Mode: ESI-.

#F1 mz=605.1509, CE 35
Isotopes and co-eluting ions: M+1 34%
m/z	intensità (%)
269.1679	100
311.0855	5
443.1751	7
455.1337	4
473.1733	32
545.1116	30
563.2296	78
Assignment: Ion formula probably C28H29O15-. A better scan would help confirm this. Much of the strong signal is not assigned to this ion. RT 3839 s.

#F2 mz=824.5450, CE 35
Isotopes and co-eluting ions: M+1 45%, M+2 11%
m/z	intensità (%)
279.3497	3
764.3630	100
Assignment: Ion formula probably C45H79NO10P-. Much of the strong signal is not assigned to this ion. RT 3860 s.

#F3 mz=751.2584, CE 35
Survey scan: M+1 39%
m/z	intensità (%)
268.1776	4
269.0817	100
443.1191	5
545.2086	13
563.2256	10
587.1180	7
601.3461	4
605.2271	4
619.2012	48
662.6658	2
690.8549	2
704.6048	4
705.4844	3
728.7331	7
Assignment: No annotation. RT 3845 s.

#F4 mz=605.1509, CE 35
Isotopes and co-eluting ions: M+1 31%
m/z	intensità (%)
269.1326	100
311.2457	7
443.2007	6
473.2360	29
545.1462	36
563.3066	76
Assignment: Ion formula probably C28H29O15-. A better scan would help confirm this. RT 3807 s.

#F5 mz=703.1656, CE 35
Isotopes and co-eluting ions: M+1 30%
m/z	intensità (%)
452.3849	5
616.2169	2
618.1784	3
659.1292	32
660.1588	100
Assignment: Ranked ion formulas (unconfirmed): C28H35N2O17S- 0.55. The first would be C28H36N2O17S as [M-H]-. Assuming C28H35N2O17S-: fragments: 660.1588 C27H34NO16S-, 659.1292 C27H31O17S-. Precursor loses HNCO to 660.1588. RT 3856 s.

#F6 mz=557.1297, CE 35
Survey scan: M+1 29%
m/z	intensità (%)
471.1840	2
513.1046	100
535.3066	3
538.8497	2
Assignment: Ranked ion formulas (unconfirmed): C27H25O13- 0.79. The first would be C27H26O13 as [M-H]-. RT 3818 s.

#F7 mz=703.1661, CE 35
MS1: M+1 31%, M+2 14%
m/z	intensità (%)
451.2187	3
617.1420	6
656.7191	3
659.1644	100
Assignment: Ranked ion formulas (unconfirmed): C28H35N2O17S- 0.20. RT 3848 s.

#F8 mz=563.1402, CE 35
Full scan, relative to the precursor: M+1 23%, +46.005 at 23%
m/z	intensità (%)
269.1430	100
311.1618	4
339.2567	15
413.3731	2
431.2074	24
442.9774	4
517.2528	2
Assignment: The ion is C26H27O14-. A better scan would help confirm this. Much of the strong signal is not assigned to this ion. RT 3821 s.

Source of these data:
Listed for the study as a whole: Petroselinum crispum, blank sample
Acquired on: LTQ-FT (Thermo Fisher Scientific)
Run details: organism: Petroselinum crispum; cultivar: Paramount; treatment: greenhouse grown, 34S labeled; tissue: shoot
Dataset: LC-MS analysis of parsley
Accession: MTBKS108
